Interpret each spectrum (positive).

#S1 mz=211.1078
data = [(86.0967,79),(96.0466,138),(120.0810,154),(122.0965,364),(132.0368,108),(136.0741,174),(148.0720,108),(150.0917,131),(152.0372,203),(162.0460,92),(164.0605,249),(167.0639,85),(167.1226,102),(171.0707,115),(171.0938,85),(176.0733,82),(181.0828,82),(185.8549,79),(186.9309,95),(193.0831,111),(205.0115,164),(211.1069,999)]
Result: Tentative composition C10H15N2O3+. This scan alone may not settle the call. Elutes at 2.0 min.

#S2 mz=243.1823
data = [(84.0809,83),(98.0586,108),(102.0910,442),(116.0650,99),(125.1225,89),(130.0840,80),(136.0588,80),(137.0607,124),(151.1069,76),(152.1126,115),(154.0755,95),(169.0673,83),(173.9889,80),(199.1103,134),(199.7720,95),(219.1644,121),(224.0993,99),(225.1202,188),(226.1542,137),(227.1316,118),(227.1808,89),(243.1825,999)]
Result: Mass differences fit NH3 to 226.1542. Fragments with one fitting formula: 102.0910 C5H12NO+, 84.0809 C5H10N+. Possible markers: 84.0809 (lysine or pipecolate immonium). No formula scored well. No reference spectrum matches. Elutes at 2.0 min.

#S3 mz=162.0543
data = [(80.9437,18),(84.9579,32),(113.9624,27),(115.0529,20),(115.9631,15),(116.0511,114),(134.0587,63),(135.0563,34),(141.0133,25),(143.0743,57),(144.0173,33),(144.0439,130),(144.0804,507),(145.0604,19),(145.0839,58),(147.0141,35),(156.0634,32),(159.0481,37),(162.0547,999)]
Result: Composition C9H8NO2+; not identified further. May be an in-source fragment. Elutes at 2.0 min.

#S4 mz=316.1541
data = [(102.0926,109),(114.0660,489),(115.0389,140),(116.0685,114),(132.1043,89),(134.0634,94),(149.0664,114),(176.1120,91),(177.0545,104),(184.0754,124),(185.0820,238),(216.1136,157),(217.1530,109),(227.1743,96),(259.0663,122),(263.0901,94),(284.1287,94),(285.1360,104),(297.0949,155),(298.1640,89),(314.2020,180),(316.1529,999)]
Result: Tentative composition C18H22NO4+. Elutes at 2.0 min.

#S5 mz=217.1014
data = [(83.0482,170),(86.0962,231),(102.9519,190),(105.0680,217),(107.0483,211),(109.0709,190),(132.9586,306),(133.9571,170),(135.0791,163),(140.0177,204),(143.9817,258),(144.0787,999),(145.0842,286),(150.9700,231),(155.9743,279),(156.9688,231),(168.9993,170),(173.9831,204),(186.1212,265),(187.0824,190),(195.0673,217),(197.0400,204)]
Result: Fragments with one fitting formula: 86.0962 C5H12N+. Possible markers: 86.0962 (leucine or isoleucine immonium). No formula scored well. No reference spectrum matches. Elutes at 2.0 min.

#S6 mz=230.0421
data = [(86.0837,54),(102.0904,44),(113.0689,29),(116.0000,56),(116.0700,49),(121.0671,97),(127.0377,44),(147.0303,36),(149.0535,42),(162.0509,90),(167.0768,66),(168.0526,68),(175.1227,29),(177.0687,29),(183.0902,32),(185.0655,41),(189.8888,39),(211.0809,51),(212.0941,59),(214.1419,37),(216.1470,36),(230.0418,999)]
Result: Composition C10H9NNaO4+; not identified further. Another ion of the same compound would help confirm this. Elutes at 2.0 min.

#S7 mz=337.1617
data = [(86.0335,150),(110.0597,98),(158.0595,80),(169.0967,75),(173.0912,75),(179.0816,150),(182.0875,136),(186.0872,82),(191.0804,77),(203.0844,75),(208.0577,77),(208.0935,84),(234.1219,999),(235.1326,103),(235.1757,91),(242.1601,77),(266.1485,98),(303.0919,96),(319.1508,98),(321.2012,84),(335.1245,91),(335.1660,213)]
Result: Fragments with one fitting formula: 173.0912 C7H13N2O3+, 169.0967 C8H13N2O2+, 110.0597 C6H8NO+. Tentative formulas, best first: C14H21N6O4+ (53% of fragment height). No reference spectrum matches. Elutes at 2.1 min.

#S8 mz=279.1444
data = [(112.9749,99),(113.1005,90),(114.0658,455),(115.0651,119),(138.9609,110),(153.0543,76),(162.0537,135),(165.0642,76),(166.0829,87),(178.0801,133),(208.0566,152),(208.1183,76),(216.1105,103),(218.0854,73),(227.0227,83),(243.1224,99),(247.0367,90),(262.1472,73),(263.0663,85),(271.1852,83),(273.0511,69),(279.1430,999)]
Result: Mass differences fit 2 H2O to 243.1224. Fragments with one fitting formula: 114.0658 C4H8N3O+. No formula scored well. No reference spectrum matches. Elutes at 2.1 min.

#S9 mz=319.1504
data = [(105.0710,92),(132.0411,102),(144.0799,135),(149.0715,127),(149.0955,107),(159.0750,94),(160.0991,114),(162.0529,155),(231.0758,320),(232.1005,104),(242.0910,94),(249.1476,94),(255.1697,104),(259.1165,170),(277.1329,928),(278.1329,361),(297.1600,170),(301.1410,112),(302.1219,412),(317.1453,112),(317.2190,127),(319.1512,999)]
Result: Fragments with one fitting formula: 149.0955 C10H13O+, 144.0799 C10H10N+. No formula scored well. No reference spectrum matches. Elutes at 2.1 min.

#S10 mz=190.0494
data = [(86.0992,32),(101.0584,40),(134.0609,101),(137.0126,36),(144.0479,104),(162.0548,999,"C9H8NO2+ loss of CO"),(163.0574,119),(190.0521,50)]
Result: C10H8NO3+; most likely C10H7NO3 as [M+H]+. No structure assigned. This scan alone may not settle the call. (p = 0.88). Elutes at 2.1 min.
Possible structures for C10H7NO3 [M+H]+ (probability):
23% Kynurenic acid, O=C(O)c1cc(=O)c2ccccc2[nH]1
13% 8-hydroxy-2-quinolinecarboxylic acid, O=C(O)c1ccc2cccc(O)c2n1
5% 8-hydroxy-2-methylquinoline-5,6-dione, Cc1ccc2c(n1)C(O)=CC(=O)C2=O
59% other

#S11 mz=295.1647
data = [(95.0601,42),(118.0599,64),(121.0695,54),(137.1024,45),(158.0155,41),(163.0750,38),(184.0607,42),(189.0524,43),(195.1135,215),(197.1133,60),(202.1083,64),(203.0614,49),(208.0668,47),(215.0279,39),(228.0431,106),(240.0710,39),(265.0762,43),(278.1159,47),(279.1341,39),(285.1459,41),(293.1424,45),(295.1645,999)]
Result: Fragments with one fitting formula: 95.0601 C5H7N2+. No formula scored well. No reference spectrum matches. Elutes at 2.1 min.

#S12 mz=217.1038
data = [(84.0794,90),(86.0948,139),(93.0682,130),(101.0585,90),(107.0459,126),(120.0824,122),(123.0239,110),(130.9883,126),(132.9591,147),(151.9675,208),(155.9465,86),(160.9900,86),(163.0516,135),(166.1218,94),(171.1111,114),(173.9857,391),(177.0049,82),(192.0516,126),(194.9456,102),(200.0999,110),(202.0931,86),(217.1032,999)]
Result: No formula scored well. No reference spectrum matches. Elutes at 2.1 min.

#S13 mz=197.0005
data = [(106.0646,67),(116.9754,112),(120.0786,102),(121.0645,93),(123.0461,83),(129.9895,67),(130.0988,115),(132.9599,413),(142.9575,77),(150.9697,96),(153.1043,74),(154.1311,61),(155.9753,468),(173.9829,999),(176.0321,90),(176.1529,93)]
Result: Reads as inorganic or metal-containing ion. (p = 0.80). Elutes at 2.1 min.

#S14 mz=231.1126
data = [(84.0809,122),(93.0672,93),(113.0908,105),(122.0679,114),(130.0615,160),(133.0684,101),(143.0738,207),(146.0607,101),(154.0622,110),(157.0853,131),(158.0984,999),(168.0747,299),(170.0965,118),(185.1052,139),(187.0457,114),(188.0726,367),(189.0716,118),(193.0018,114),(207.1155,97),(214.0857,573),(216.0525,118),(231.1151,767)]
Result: Mass differences fit NH3 to 214.0857. Fragments with one fitting formula: 84.0809 C5H10N+. No formula scored well. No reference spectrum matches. Elutes at 2.1 min.

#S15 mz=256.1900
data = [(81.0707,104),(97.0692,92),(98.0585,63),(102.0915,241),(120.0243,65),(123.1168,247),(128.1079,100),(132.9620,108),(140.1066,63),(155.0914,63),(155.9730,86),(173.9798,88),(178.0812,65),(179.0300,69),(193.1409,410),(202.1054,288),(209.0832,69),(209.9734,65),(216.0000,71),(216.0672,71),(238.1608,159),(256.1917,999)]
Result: Fragments with one fitting formula: 140.1066 C8H14NO+, 123.1168 C9H15+, 102.0915 C5H12NO+. No formula scored well. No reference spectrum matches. Elutes at 2.2 min.

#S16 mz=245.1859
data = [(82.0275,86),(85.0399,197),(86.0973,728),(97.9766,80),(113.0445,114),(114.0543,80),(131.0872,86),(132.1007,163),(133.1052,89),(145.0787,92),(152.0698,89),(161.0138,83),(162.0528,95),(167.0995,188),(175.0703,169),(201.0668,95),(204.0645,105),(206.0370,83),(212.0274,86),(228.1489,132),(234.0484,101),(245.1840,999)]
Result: Composition C12H25N2O3+; not identified further. This scan alone may not settle the call. Elutes at 2.2 min.

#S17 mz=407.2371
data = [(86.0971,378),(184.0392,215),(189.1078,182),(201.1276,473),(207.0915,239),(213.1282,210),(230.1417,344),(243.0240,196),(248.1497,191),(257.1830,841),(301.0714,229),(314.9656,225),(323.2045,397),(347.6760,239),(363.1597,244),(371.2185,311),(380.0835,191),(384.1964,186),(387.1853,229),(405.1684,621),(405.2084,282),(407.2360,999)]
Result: Tentative composition C18H35N2O8+. This scan alone may not settle the call. Elutes at 2.2 min.

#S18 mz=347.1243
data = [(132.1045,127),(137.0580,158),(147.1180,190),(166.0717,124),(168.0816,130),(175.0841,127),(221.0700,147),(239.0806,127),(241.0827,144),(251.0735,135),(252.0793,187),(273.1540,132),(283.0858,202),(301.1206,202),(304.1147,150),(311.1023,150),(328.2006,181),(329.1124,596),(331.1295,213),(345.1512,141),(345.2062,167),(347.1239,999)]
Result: Tentative composition C17H19N2O6+. This scan alone may not settle the call. Elutes at 2.2 min.

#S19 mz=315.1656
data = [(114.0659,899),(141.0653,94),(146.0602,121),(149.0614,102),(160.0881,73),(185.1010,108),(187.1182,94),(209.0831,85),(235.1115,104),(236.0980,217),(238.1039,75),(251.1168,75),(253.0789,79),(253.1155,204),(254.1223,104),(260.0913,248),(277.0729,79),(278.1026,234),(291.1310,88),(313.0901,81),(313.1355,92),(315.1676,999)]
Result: Fragments with one fitting formula: 141.0653 C6H9N2O2+, 114.0659 C4H8N3O+. No formula scored well. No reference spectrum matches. Elutes at 2.3 min.

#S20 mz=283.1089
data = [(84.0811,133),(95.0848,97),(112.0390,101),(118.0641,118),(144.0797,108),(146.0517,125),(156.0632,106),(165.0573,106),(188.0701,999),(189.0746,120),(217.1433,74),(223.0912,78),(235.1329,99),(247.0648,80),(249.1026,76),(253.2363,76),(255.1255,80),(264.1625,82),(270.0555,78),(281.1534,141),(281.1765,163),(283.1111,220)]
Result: Fragments with one fitting formula: 144.0797 C10H10N+, 118.0641 C8H8N+, 112.0390 C5H6NO2+, 95.0848 C7H11+, 84.0811 C5H10N+. No formula scored well. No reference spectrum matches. Elutes at 2.3 min.

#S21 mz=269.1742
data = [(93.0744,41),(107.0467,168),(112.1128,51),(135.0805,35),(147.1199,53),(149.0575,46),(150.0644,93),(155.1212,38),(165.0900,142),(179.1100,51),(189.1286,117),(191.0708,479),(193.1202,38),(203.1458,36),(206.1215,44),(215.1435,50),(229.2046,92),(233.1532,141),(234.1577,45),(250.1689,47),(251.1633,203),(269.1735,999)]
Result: Composition C15H25O4+; not identified further. This scan alone may not settle the call. Elutes at 2.3 min.

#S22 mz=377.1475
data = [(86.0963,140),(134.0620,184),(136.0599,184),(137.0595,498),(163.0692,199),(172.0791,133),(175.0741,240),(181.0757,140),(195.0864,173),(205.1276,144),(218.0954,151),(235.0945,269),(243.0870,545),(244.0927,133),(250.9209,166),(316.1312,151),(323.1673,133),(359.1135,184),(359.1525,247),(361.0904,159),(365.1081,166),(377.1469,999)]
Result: Tentative composition C20H22N2NaO4+. This scan alone may not settle the call. Elutes at 2.3 min.

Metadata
Organism or sample type: Mus musculus
Acquired on: maXis
Study: CalTech murine model autism study
MassIVE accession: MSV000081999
